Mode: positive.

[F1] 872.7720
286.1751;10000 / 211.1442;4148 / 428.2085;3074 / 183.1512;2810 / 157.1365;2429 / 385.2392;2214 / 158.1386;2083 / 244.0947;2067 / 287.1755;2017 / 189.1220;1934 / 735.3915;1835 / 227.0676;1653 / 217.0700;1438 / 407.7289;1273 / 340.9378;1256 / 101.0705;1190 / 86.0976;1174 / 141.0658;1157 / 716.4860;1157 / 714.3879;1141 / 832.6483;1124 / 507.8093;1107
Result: Ion formula probably C55H102NO6+. Some main peaks are unassigned, so the spectrum may be mixed. tR 3.8 min.

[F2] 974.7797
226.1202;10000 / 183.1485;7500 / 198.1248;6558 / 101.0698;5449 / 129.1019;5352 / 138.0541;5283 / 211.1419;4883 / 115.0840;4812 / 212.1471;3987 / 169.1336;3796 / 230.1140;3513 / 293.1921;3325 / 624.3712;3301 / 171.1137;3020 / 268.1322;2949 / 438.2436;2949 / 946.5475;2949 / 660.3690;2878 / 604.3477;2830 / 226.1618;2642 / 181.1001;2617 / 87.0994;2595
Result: By mass alone: 101.0698 C4H9N2O+. tR 5.0 min.

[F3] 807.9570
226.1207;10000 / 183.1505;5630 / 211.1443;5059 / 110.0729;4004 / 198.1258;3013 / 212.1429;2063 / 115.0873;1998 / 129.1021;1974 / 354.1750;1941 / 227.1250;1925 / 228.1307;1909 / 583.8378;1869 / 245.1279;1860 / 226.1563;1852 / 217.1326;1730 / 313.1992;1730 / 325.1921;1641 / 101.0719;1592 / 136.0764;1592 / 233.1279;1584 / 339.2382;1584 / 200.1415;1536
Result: By mass alone: 115.0873 C5H11N2O+, 101.0719 C4H9N2O+. tR 5.0 min.

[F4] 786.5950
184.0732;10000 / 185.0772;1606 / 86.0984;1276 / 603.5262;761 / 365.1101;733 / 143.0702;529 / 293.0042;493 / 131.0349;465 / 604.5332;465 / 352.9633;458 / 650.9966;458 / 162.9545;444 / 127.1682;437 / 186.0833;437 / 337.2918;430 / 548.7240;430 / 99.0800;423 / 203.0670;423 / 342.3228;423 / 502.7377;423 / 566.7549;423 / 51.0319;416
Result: Ion formula probably C44H85NO8P+. tR 8.6 min.
Assigned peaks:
  99.0800 C6H11O+
  131.0349 C5H7O4+
  143.0702 C7H11O3+
  184.0732 C5H15NO4P+
  203.0670 C5H16O6P+
  337.2918 C25H37+
  604.5332 C38H70NO4+

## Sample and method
Organism or sample type: Homo sapiens
Acquired on: maXis
Method: RPLC positive mode, maXis impact HD
Material: breast milk
Study: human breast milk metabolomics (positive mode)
Tags: breast milk, prenatal, drugs
